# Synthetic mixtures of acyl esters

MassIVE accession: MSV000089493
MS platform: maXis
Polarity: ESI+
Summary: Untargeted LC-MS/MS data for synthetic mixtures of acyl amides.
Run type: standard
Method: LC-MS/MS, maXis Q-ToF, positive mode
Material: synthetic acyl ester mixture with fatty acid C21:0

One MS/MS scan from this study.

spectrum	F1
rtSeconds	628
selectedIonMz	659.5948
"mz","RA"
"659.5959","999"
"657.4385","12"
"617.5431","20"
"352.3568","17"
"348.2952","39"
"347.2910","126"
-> [M+Na]+ of C41H80O4; a weak lead is 2-tetracosanoyloxyheptadecanoic acid, CCCCCCCCCCCCCCCCCCCCCCCC(=O)OC(CCCCCCCCCCCCCCC)C(=O)O or something close to it. Class: Fatty Acyls. Another ion of the same compound would help confirm this. Estimated probability 0.52.
Peak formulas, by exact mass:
- 347.2910 C21H40NaO2+
- 659.5959 C41H80NaO4+ precursor
